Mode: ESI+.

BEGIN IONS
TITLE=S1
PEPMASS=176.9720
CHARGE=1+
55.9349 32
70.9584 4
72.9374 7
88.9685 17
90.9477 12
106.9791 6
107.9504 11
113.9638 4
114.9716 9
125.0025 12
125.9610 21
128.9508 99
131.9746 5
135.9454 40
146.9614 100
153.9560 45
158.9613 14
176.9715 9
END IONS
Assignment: Likely inorganic or metal-containing ion. Confidence 0.80. Eluted at 0.1 min.

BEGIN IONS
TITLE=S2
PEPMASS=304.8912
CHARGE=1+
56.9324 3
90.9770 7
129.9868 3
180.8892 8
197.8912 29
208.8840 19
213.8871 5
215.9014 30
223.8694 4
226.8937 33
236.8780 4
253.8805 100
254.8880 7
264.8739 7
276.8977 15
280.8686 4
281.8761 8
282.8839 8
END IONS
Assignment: Likely inorganic or metal-containing ion. Confidence 0.80. Eluted at 0.2 min.

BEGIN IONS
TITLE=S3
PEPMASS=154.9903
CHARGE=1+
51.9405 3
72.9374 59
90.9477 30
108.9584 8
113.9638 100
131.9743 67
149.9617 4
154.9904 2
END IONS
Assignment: Likely inorganic or metal-containing ion. Confidence 0.80. Eluted at 0.2 min.

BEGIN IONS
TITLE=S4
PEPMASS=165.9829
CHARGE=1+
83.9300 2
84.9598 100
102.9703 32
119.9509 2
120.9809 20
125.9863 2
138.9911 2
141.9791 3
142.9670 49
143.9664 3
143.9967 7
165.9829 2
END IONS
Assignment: Likely inorganic or metal-containing ion. Confidence 0.80. Eluted at 0.2 min.

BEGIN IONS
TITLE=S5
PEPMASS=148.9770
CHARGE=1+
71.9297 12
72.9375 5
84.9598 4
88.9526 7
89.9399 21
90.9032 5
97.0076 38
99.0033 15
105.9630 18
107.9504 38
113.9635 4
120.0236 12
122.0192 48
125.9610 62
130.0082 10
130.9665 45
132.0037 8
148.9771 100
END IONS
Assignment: Reads as iron adduct ion (FeC2H7NO3+). Confidence 0.97. Eluted at 0.2 min.

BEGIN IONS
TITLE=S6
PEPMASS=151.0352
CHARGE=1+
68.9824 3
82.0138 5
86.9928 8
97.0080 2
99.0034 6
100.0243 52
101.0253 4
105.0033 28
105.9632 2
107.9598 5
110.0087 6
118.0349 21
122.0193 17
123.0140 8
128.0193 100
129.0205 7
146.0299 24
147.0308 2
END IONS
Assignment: Reads as magnesium adduct ion (MgC5H7N2O2+). Confidence 0.79. Eluted at 0.2 min.

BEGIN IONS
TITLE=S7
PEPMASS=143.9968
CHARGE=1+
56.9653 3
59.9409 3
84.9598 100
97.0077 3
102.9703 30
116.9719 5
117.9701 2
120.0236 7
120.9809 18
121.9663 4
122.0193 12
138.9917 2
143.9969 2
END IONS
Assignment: Likely inorganic or metal-containing ion. Confidence 0.80. Eluted at 0.2 min.

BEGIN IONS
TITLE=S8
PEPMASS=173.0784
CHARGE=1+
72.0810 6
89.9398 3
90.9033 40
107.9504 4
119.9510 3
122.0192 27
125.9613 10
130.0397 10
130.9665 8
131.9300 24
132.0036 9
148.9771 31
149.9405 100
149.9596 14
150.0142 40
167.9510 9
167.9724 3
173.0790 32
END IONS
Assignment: Best ion formula, uncertain: C6H14NaO4+. This ion alone may not settle the call. Much of the strong signal is not assigned to this ion. Eluted at 0.2 min.

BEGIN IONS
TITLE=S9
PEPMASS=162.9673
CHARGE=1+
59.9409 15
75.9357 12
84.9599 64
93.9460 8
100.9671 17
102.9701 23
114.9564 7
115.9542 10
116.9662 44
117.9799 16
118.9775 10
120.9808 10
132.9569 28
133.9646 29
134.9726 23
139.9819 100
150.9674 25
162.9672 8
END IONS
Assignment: Likely inorganic or metal-containing ion. Confidence 0.80. Eluted at 0.2 min.

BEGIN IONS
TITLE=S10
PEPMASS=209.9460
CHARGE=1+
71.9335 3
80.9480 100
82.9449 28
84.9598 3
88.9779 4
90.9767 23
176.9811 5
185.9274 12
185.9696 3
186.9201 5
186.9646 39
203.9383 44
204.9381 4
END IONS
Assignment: Likely inorganic or metal-containing ion. Confidence 0.65. Eluted at 0.3 min.

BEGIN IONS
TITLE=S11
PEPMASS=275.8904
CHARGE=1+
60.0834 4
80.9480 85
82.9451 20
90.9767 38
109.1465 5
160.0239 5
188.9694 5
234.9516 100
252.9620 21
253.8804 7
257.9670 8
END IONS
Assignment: Likely inorganic or metal-containing ion. Confidence 0.80. Eluted at 0.3 min.

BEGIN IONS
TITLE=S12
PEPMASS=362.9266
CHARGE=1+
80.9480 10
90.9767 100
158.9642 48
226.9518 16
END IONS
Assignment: Reads as salt cluster ion (C5H5O10Na6+). Confidence 0.94. Eluted at 0.3 min.

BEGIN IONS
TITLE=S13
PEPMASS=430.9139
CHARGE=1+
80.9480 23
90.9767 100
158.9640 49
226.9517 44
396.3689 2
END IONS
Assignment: Reads as salt cluster ion (C6H6O12Na7+). Confidence 0.84. Eluted at 0.3 min.

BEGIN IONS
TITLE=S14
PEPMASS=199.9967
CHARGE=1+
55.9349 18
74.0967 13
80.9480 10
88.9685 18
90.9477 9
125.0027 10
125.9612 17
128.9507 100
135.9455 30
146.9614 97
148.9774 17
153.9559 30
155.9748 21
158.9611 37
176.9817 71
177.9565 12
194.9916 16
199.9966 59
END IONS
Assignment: Likely inorganic or metal-containing ion. Confidence 0.80. Eluted at 0.3 min.

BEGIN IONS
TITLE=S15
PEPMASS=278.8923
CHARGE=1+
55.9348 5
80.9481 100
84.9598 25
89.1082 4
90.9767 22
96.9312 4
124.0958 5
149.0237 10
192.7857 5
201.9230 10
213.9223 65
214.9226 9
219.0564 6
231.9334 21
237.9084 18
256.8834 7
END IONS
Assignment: Likely inorganic or metal-containing ion. Confidence 0.80. Eluted at 0.3 min.

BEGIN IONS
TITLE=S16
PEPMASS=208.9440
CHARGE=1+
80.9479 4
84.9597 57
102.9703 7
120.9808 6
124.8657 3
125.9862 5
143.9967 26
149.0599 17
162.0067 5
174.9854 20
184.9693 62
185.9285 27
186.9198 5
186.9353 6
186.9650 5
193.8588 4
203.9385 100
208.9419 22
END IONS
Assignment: Likely inorganic or metal-containing ion. Confidence 0.80. Eluted at 0.3 min.

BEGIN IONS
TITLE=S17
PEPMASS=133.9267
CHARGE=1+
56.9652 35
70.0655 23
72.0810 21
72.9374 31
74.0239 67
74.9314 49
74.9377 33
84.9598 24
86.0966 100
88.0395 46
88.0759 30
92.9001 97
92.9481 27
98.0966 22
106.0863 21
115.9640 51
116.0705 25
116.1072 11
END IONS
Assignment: Likely inorganic or metal-containing ion. Confidence 0.80. Eluted at 0.3 min.

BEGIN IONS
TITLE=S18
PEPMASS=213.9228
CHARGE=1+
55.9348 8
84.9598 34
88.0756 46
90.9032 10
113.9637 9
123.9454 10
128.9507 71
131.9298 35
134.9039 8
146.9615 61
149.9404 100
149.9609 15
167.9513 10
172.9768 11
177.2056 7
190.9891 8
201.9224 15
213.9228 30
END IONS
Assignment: Likely inorganic or metal-containing ion. Confidence 0.80. Eluted at 0.3 min.

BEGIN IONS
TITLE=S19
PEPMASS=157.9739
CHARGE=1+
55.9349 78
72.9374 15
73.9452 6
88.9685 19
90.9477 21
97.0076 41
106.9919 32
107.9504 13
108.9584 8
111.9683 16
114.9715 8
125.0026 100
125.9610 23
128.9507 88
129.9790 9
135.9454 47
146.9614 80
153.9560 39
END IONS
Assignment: Likely inorganic or metal-containing ion. Confidence 0.80. Eluted at 0.3 min.

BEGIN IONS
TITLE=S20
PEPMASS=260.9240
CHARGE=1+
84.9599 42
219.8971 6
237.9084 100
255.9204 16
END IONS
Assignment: Likely inorganic or metal-containing ion. Confidence 0.80. Eluted at 0.3 min.

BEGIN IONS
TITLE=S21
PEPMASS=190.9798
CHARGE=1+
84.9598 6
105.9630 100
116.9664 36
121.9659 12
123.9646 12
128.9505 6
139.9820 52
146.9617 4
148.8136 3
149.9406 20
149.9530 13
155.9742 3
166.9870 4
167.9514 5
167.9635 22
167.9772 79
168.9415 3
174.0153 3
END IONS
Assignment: Likely inorganic or metal-containing ion. Confidence 0.80. Eluted at 0.4 min.

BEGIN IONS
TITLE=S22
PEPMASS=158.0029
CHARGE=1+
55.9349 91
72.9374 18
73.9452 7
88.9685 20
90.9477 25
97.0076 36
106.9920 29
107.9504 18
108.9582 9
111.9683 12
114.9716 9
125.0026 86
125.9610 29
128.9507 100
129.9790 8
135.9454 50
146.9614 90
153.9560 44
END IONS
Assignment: Likely inorganic or metal-containing ion. Confidence 0.80. Eluted at 0.4 min.

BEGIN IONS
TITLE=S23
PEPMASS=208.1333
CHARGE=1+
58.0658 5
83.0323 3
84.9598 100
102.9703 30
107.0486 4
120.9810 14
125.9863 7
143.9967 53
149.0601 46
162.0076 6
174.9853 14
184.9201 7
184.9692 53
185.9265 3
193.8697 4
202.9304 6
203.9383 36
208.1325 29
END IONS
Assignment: Best ion formula, uncertain: C12H18NO2+. Much of the strong signal is not assigned to this ion. Eluted at 0.5 min.

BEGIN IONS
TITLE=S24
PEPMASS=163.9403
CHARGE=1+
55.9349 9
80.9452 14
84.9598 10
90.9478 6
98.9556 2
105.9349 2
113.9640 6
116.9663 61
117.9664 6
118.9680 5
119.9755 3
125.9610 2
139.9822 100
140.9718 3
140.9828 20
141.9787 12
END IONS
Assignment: Likely inorganic or metal-containing ion. Confidence 0.80. Eluted at 0.5 min.

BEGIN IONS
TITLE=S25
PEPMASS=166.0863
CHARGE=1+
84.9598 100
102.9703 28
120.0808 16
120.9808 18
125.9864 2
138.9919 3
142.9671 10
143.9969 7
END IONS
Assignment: The ion is C9H12NO2+. Much of the strong signal is not assigned to this ion. Eluted at 0.5 min.

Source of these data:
MS platform: Q Exactive
Study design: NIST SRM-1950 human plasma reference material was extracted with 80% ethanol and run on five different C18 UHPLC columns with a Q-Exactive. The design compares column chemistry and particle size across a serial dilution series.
This injection: run type: blank; method: Kinetex 1.7 um C18
Dataset: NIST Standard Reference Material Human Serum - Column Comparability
Keywords: GNPS, NIST, Serum, Chromatography
Repository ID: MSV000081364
